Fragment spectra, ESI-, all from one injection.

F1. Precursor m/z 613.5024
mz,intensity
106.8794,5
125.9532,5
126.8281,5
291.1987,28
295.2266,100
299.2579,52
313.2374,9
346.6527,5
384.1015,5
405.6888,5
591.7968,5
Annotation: Ion formula probably C36H69O7-. This ion alone may not settle the call. Confidence 0.66. tR 2.0 min. Collision energy 35.
Fragment ions: 313.2374 C18H33O4-; 299.2579 C18H35O3-; 295.2266 C18H31O3-

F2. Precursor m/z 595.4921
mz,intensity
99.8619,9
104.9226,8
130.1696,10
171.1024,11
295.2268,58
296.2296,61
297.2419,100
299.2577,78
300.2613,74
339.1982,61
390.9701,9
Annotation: Ion formula probably C36H67O6-. Confidence 0.69. tR 2.0 min. Collision energy 35.
Fragment ions: 299.2577 C18H35O3-; 297.2419 C18H33O3-; 295.2268 C18H31O3-; 171.1024 C9H15O3-

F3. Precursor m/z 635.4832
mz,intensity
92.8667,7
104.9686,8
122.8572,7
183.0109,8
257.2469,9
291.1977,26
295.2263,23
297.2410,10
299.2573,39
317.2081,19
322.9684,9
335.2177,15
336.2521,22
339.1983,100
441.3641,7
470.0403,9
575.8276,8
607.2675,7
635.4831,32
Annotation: Formula candidates: C33H67N2O9-, score 0.26. tR 2.0 min. Collision energy 35.

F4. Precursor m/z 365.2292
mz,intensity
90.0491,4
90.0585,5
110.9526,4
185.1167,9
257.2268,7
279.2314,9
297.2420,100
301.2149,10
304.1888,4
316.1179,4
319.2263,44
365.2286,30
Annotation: Formula candidates: C21H33O5-, score 0.37. Mass differences fit CH2O2 + H2O to 301.2149. tR 2.0 min. Collision energy 35.

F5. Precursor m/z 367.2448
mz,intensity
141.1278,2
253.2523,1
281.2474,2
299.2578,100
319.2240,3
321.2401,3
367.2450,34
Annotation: Formula candidates: C21H35O5-, score 0.72. If right, neutral C21H36O5, [M-H]-. tR 2.1 min. Collision energy 35.

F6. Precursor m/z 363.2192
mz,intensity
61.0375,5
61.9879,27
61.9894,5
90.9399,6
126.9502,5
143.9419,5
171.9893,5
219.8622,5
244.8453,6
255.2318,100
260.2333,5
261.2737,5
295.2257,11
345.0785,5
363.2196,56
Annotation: Ion formula probably C18H35O5S-. A better scan would help confirm this. Confidence 0.70. tR 2.1 min. Collision energy 35.
Fragment ions: 363.2196 C18H35O5S- precursor; 295.2257 C18H31O3- (loss of H4O2S); 255.2318 C16H31O2-

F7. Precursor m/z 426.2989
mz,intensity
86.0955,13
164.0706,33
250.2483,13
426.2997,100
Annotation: Ion formula probably C27H40NO3-. A better scan would help confirm this. Confidence 0.70. tR 2.1 min. Collision energy 35.
Fragment ions: 426.2997 C27H40NO3- precursor; 164.0706 C9H10NO2-

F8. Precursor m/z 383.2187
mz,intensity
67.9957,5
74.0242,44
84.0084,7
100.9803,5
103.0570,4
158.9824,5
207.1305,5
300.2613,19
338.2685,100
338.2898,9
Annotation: No annotation. tR 2.2 min. Collision energy 35.

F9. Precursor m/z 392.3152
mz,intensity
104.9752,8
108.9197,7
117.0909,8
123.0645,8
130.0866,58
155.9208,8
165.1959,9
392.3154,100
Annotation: Tentatively the lipid FA 18:2 amide of leucine (C24H43NO3, [M-H]-). Confidence 0.52. tR 2.2 min. Collision energy 35.
Fragment ions: 392.3154 C24H42NO3- precursor; 130.0866 C6H12NO2-; 117.0909 C6H13O2-

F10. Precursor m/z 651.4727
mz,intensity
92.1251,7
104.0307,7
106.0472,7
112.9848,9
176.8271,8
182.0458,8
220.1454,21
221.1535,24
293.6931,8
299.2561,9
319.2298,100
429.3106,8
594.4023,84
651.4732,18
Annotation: Tentatively the lipid SM 27:0;O2 (C32H67N2O6P, [M+HCOO]-). A better scan would help confirm this. Confidence 0.69. tR 2.2 min. Collision energy 35.
Fragment ions: 651.4732 C33H68N2O8P- precursor; 299.2561 C18H35O3-; 221.1535 C14H21O2-; 182.0458 C8H8NO4-

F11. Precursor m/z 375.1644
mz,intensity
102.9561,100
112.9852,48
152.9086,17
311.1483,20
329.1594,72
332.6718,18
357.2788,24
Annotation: Ion formula probably C17H27O9-. Much of the strong signal is not assigned to this ion. The spectrum may be mixed. tR 2.2 min. Collision energy 35.

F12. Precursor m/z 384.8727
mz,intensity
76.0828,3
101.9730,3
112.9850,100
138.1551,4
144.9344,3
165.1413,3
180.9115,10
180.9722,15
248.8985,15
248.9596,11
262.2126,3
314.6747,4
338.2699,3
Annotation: Likely inorganic or metal-containing ion. Confidence 0.80. The spectrum may be mixed. tR 2.3 min. Collision energy 35.

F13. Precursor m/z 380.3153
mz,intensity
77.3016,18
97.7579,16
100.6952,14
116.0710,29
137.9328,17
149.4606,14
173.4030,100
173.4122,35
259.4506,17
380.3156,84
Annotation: Ion formula C23H42NO3-; adduct and structure open. A better scan would help confirm this. Much of the strong signal is not assigned to this ion. The spectrum may be mixed. tR 2.3 min. Collision energy 35.

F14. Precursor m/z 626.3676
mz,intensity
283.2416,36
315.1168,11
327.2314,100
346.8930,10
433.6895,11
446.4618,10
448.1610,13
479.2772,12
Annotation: Formula candidates: C36H52NO8-, score 0.16. tR 2.3 min. Collision energy 35.

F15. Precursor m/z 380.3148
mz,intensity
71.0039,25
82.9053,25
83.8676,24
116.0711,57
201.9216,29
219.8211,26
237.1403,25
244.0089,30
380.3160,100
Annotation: Ion formula C23H42NO3-; adduct and structure open. A better scan would help confirm this. Much of the strong signal is not assigned to this ion. The spectrum may be mixed. tR 2.3 min. Collision energy 35.

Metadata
Sample origin: Homo sapiens
MS platform: Obitrap ID-X Tribrid
This injection: clinical group: deceased body donor; decomposition stage: Fresh; time: 2-10 days (fresh, pre-placement); method: HILIC, negative ESI, metabolomics; material: tibial bone
Project: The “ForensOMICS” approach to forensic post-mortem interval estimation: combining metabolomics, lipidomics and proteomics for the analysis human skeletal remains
